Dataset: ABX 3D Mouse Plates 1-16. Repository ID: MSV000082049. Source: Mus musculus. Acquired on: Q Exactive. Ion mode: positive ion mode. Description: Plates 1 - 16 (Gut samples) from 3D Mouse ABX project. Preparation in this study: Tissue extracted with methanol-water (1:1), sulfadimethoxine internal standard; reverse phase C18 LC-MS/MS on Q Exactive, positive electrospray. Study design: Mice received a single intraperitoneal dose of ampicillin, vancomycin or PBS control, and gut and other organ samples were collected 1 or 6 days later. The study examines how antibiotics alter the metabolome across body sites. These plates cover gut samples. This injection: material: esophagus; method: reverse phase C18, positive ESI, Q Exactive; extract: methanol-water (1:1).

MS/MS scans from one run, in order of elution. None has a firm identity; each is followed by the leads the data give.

{"Title": 1, "PrecMz": 421.2700, "Z": "1+", "RtSec": 398, "ions": [[392.3154, 0.07], [361.0869, 0.07], [352.8297, 0.05], [295.1671, 0.05, "C13H28O5P+"], [155.0108, 1.00, "C3H8O5P+"], [121.9788, 0.05], [109.1016, 0.06, "C8H13+"], [98.9844, 0.34, "H4O4P+"], [97.1012, 0.05, "C7H13+"], [95.0857, 0.07, "C7H11+"], [85.1015, 0.11, "C6H13+"], [81.0703, 0.09, "C6H9+"], [71.0858, 0.07, "C5H11+"], [57.0704, 0.12, "C4H9+"]]}
Result: Ion formula probably C21H42O6P+. (p = 0.74).
Structure candidates for C21H41O6P [M+H]+, most likely first: CPA(18:0/0:0), CCCCCCCCCCCCCCCCCC(=O)OCC1COP(=O)(O)O1 41%; something else 59%

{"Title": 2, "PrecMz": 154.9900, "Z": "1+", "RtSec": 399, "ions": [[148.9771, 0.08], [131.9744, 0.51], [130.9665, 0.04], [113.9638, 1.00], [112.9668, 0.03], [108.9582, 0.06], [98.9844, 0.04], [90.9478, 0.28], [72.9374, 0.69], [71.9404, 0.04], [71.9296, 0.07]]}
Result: Likely inorganic or metal-containing ion. (p = 0.80)

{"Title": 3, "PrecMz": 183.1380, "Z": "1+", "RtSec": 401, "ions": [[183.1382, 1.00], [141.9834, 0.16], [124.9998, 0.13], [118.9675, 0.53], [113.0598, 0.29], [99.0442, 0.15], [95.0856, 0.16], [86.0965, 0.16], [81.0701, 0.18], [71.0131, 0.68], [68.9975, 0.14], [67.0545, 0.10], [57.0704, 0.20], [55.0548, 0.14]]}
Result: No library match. No confident formula. Small ions: 113.0598 C6H9O2+, 99.0442 C5H7O2+, 95.0856 C7H11+, 81.0701 C6H9+, 71.0131 C3H3O2+, 67.0545 C5H7+, 57.0704 C4H9+, 55.0548 C4H7+.

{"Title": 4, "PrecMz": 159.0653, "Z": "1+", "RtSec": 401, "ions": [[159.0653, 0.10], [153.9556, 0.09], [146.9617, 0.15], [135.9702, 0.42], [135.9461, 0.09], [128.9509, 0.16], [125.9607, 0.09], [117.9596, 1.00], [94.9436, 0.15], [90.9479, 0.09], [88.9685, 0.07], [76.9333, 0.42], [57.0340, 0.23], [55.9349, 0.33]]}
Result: Likely formula C7H10O4 ([M+H]+, ion C7H11O4+). Much of the strong signal is not assigned to this ion.

{"Title": 5, "PrecMz": 546.3532, "Z": "1+", "RtSec": 401, "ions": [[546.3600, 0.06, "C26H54NNaO7P+ precursor"], [487.2804, 0.36, "C23H45NaO7P+ (loss of C3H9N)"], [341.3073, 0.08], [184.0736, 0.05], [146.9819, 0.19, "C2H5NaO4P+"], [105.1105, 0.03], [104.1071, 1.00, "C5H14NO+"], [86.0966, 0.17, "C5H12N+"], [57.0704, 0.03]]}
Result: Likely formula C26H54NO7P ([M+Na]+, ion C26H54NNaO7P+). Likely class: Glycerophospholipids. (p = 0.99)

{"Title": 6, "PrecMz": 518.3221, "Z": "1+", "RtSec": 402, "ions": [[515.4667, 0.06], [505.1541, 0.06], [499.2204, 0.07], [459.2511, 0.44], [402.3454, 0.08], [146.9822, 0.24, "C2H5NaO4P+"], [129.0996, 0.06], [104.1070, 1.00, "C5H14NO+"], [86.0966, 0.14, "C5H12N+"]]}
Result: Likely the lipid LPC 16:0 (C24H50NO7P, [M+Na]+). (p = 0.72)

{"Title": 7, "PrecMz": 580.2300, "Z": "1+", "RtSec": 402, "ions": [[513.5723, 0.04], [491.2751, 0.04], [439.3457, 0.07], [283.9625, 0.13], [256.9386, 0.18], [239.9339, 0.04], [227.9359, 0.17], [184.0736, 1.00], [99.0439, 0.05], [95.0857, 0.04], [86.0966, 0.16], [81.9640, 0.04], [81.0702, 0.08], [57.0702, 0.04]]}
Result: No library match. No confident formula. Small ions: 86.0966 C5H12N+, 81.0702 C6H9+.

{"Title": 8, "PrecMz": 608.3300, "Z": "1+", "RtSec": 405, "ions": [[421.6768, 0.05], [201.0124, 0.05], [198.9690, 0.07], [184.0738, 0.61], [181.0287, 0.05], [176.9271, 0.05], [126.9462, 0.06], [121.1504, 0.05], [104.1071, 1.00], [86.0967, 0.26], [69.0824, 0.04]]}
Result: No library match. No confident formula. Small ions: 104.1071 C5H14NO+, 86.0967 C5H12N+. Often a marker: 104.1071 (choline); isomers are possible.
